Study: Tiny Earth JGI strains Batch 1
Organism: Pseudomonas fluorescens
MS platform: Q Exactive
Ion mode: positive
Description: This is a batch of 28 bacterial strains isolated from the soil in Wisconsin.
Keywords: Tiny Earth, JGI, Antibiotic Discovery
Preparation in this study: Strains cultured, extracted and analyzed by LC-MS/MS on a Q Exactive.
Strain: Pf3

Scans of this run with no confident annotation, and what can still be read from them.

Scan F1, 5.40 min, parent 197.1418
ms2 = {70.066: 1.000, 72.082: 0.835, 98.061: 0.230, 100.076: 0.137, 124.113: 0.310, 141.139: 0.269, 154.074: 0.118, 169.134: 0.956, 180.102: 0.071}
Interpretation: Fragments with one fitting formula: 169.134 C9H17N2O+, 141.139 C8H17N2+, 124.113 C8H14N+, 100.076 C5H10NO+, 98.061 C5H8NO+. Formula: undetermined. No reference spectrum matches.

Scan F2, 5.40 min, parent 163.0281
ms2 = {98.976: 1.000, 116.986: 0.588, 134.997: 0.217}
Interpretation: Reads as inorganic or metal-containing ion. (p = 0.80)

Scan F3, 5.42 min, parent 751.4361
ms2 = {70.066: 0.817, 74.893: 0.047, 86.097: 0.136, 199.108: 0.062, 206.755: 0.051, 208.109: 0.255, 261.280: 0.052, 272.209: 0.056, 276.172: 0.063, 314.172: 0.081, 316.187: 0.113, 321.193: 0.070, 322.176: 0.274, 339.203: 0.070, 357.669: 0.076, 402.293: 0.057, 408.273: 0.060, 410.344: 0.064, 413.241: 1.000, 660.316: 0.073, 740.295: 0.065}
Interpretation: Ion C35H59N8O10+, likely [M+H]+ of C35H58N8O10; structure open. Likely class: Polypeptides. (p = 0.88).
Assigned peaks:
410.344: C28H44NO+
408.273: C19H34N7O3+
322.176: C14H22N6O3+•
316.187: C14H26N3O5+
314.172: C14H24N3O5+
276.172: C15H22N3O2+
272.209: C12H26N5O2+
208.109: C10H14N3O2+
199.108: C9H15N2O3+
86.097: C5H12N+
70.066: C4H8N+

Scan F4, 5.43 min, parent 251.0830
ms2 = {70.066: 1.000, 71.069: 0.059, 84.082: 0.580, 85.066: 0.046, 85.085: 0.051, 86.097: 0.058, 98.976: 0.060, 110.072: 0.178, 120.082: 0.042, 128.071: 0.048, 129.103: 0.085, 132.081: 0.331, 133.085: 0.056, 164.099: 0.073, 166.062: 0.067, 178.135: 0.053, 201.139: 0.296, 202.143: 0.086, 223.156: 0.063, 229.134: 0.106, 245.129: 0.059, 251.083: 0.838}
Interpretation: [M+Na]+ of C10H16N2O2S; a weak lead is cyclo(methionylpropyl), CSCCC1NC(=O)C2CCCN2C1=O or something close to it. Another ion of the same compound would help confirm this. (p = 0.55).
Assigned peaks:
251.083: C10H16N2NaO2S+ (precursor)
132.081: C9H10N+
129.103: C6H13N2O+
128.071: C6H10NO2+
120.082: C8H10N+
86.097: C5H12N+
85.066: C5H9O+
84.082: C5H10N+
70.066: C4H8N+

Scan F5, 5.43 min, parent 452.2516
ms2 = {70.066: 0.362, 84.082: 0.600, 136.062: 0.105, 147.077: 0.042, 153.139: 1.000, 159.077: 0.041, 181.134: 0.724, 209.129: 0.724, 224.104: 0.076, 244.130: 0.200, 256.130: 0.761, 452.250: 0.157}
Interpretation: Fragments with one fitting formula: 153.139 C9H17N2+, 136.062 C5H6N5+, 84.082 C5H10N+. Often a marker: 84.082 (lysine or pipecolate immonium); isomers are possible. Tentative formulas, best first: C21H34N5O6+ (88% of fragment height). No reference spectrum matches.

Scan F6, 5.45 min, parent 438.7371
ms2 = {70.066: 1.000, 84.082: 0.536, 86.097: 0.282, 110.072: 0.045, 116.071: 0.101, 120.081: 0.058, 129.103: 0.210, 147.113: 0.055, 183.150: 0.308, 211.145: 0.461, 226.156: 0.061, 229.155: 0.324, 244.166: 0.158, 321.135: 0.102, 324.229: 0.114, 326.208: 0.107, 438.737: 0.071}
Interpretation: Fragments with one fitting formula: 147.113 C6H15N2O2+, 129.103 C6H13N2O+, 120.081 C8H10N+, 116.071 C5H10NO2+, 86.097 C5H12N+, 84.082 C5H10N+. Often a marker: 86.097 (leucine or isoleucine immonium), 84.082 (lysine or pipecolate immonium); isomers are possible. Formula: undetermined. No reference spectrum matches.

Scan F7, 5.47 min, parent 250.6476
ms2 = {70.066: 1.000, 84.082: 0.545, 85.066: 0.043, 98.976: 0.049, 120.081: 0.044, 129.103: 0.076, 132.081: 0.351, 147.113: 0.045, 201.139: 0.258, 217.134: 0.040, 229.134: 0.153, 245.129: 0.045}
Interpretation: Formula: undetermined. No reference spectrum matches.

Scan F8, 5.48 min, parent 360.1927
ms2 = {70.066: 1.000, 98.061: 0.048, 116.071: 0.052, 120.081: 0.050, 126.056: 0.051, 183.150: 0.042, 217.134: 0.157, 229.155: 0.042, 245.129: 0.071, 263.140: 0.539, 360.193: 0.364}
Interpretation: [M+H]+ of C19H25N3O4; a weak lead is Pro-Pro-Phe, O=C(O)C(Cc1ccccc1)NC(=O)C1CCCN1C(=O)C1CCCN1 or something close to it. Likely class: Polypeptides. (p = 0.52).
Assigned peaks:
360.193: C19H26N3O4+ (precursor)
263.140: C14H19N2O3+ (loss of C5H7NO)
245.129: C14H17N2O2+
229.155: C11H21N2O3+
217.134: C13H17N2O+
183.150: C10H19N2O+
126.056: C6H8NO2+
120.081: C8H10N+
116.071: C5H10NO2+
98.061: C5H8NO+
70.066: C4H8N+
Ranked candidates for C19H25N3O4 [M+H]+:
Pro-Pro-Phe, O=C(O)C(Cc1ccccc1)NC(=O)C1CCCN1C(=O)C1CCCN1 (0.35)
Pro-Phe-Pro, O=C(NC(Cc1ccccc1)C(=O)N1CCCC1C(=O)O)C1CCCN1 (0.04)
something else (0.61)

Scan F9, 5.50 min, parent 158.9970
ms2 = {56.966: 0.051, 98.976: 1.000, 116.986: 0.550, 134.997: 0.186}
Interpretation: Reads as inorganic or metal-containing ion. (p = 0.80)

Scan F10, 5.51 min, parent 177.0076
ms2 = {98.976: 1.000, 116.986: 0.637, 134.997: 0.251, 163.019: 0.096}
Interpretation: Probably not a sample metabolite as such: calcium adduct ion, CaC4H9O5+. (p = 0.91)

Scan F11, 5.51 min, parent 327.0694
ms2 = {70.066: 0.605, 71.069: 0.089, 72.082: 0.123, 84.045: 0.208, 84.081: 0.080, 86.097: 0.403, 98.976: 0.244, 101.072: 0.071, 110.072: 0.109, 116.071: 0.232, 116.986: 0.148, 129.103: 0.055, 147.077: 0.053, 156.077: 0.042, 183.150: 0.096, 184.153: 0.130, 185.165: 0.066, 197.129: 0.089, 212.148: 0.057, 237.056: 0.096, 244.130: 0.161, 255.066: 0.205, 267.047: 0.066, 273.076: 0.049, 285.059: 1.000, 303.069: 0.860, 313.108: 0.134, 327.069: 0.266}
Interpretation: Precursor loses C2H2O to 285.059. Fragments with one fitting formula: 147.077 C5H11N2O3+, 116.071 C5H10NO2+, 110.072 C5H8N3+, 101.072 C4H9N2O+, 86.097 C5H12N+, 84.081 C5H10N+, 84.045 C4H6NO+. Often a marker: 86.097 (leucine or isoleucine immonium), 84.045 (glutamate or glutamine fragment); isomers are possible. Formula: undetermined. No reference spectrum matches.

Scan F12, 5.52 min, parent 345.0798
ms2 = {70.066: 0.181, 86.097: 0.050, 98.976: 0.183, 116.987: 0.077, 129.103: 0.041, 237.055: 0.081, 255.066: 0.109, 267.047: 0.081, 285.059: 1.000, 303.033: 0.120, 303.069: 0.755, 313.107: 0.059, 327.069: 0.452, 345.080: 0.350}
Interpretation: Precursor loses H2O to 327.069, C2H2O to 303.069, C3H6 to 303.033, C2H4O2 to 285.059. Formula: undetermined. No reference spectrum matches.

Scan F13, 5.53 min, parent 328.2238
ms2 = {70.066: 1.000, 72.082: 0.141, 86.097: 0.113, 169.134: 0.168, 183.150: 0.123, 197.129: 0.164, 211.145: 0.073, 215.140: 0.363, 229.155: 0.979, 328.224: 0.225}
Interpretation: [M+H]+ of C16H29N3O4; a weak lead is Diprotin B, CC(C)CC(NC(=O)C1CCCN1C(=O)C(N)C(C)C)C(=O)O or something close to it. Likely class: Carboxylic acids and derivatives. (p = 0.52).
Assigned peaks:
328.224: C16H30N3O4+ (precursor)
229.155: C11H21N2O3+ (loss of C5H9NO)
215.140: C10H19N2O3+
211.145: C11H19N2O2+
197.129: C10H17N2O2+
183.150: C10H19N2O+
169.134: C9H17N2O+
86.097: C5H12N+
72.082: C4H10N+
70.066: C4H8N+
Ranked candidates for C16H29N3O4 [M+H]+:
Diprotin B, CC(C)CC(NC(=O)C1CCCN1C(=O)C(N)C(C)C)C(=O)O (0.30)
CCC(C)C(NC(=O)C1CCCN1C(=O)C(N)C(C)C)C(=O)O (0.11)
something else (0.59)

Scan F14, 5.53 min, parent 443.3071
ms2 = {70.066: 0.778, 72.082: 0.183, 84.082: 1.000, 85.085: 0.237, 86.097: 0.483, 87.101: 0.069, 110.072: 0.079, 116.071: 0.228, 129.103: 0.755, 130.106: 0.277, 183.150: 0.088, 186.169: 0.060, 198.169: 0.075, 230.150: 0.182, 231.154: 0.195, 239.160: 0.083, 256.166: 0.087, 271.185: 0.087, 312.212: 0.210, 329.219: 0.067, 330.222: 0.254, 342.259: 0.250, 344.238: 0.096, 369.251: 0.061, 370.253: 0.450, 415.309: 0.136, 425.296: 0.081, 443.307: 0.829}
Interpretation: Fragments with one fitting formula: 129.103 C6H13N2O+, 116.071 C5H10NO2+, 110.072 C5H8N3+, 86.097 C5H12N+, 84.082 C5H10N+. Often a marker: 86.097 (leucine or isoleucine immonium), 84.082 (lysine or pipecolate immonium); isomers are possible. Formula: undetermined. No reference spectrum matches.

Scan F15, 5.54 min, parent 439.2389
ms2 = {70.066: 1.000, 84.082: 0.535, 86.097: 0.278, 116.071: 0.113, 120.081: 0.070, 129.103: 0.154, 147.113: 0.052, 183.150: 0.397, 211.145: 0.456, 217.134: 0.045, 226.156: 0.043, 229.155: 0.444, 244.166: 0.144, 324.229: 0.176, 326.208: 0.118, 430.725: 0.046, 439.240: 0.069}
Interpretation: Fragments with one fitting formula: 147.113 C6H15N2O2+, 129.103 C6H13N2O+, 120.081 C8H10N+, 116.071 C5H10NO2+, 86.097 C5H12N+, 84.082 C5H10N+. Often a marker: 86.097 (leucine or isoleucine immonium), 84.082 (lysine or pipecolate immonium); isomers are possible. Formula: undetermined. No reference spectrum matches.

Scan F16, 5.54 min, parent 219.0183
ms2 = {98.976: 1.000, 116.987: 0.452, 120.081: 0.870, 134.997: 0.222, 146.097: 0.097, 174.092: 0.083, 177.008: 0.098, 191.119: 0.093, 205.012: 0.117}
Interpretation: Formula: undetermined. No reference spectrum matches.

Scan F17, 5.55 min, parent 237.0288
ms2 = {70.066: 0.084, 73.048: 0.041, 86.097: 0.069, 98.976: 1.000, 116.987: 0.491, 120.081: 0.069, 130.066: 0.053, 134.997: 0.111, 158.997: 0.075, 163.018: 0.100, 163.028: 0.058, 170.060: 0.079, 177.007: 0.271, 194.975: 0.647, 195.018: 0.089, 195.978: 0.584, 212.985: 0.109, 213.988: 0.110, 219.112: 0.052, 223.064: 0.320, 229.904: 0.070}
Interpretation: Reads as inorganic or metal-containing ion. (p = 0.80)

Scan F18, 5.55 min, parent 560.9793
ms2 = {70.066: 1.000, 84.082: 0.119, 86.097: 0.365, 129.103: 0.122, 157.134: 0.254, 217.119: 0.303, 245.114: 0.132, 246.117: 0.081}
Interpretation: Fragments with one fitting formula: 157.134 C8H17N2O+, 129.103 C6H13N2O+, 86.097 C5H12N+, 84.082 C5H10N+. Often a marker: 86.097 (leucine or isoleucine immonium); isomers are possible. Formula: undetermined. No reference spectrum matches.

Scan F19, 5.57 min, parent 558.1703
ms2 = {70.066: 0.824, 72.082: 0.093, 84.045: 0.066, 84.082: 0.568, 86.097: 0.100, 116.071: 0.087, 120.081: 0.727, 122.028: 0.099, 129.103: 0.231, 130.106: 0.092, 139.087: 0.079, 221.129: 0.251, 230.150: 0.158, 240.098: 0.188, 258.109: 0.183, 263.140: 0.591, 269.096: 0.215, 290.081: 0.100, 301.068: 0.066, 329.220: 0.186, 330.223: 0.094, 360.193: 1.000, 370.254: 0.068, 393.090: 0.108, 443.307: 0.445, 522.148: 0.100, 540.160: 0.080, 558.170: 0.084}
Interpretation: Tentative composition C22H32N5O8S2+. (p = 0.73).
Assigned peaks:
558.170: C22H32N5O8S2+ (precursor)
540.160: C22H30N5O7S2+ (loss of H2O)
522.148: C22H28N5O6S2+ (loss of 2 H2O)
301.068: C11H13N2O8+
263.140: C14H19N2O3+
230.150: C10H20N3O3+
221.129: C12H17N2O2+
139.087: C7H11N2O+
129.103: C6H13N2O+
122.028: C3H8NO2S+
120.081: C8H10N+
116.071: C5H10NO2+
86.097: C5H12N+
84.082: C5H10N+
84.045: C4H6NO+
72.082: C4H10N+
70.066: C4H8N+
